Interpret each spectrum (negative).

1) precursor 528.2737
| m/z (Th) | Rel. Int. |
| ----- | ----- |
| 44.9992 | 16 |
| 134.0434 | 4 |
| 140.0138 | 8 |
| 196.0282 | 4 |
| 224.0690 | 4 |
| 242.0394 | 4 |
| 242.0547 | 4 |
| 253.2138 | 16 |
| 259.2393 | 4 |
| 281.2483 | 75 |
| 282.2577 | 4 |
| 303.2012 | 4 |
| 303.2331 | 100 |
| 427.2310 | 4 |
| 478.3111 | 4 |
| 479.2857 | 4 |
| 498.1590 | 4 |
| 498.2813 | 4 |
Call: Ion C26H43NO8P-, likely [M-H]- of C26H44NO8P; structure open. Likely class: Glycerophospholipids. This scan alone may not settle the call. Observed at 168 s.
Fragment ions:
m/z 303.2331 C20H31O2-
m/z 281.2483 C18H33O2-
m/z 224.0690 C7H15NO5P-
m/z 44.9992 CHO2-
Chance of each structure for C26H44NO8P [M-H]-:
CCCCCC=CCC=CCC=CCC=CCCCC(=O)OC(COC=O)COP(=O)(O)OCCN (in silico) (0.09)
CCCCCC=CCC=CCC=CCC=CCCCC(=O)OCC(COP(=O)(O)OCCN)OC=O (in silico) (0.04)
other (0.87)

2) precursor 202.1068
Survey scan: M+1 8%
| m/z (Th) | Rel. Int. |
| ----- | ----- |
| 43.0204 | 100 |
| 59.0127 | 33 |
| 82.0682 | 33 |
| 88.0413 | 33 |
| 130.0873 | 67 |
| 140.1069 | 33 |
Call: Ion formula C9H16NO4-; adduct and structure open. Likely class: Carboxylic acids and derivatives. This scan alone may not settle the call. Observed at 168 s.
Fragment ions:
m/z 140.1069 C8H14NO- loss of CH2O3
m/z 130.0873 C6H12NO2- loss of C3H4O2
m/z 88.0413 C3H6NO2- loss of C6H10O2
m/z 59.0127 C2H3O2- loss of C7H13NO2
m/z 43.0204 C2H3O- loss of C7H13NO3

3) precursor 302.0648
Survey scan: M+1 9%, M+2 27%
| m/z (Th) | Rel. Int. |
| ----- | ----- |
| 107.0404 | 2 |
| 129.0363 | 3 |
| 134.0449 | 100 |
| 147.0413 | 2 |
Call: Tentatively Adenosine, Nc1ncnc2c1ncn2C1OC(CO)C(O)C1O or a related isomer (C10H13N5O4, [M+Cl]-). This ion alone may not settle the call. Observed at 167 s.
Fragment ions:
m/z 134.0449 C4H8NO4- loss of C6H5ClN4

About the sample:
Source: Homo sapiens
Instrument: ABI Sciex 6600 TripleTOF
Material: Cultured cells
Strain: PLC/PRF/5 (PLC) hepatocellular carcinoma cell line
Genotype: circLARP2 knockout
This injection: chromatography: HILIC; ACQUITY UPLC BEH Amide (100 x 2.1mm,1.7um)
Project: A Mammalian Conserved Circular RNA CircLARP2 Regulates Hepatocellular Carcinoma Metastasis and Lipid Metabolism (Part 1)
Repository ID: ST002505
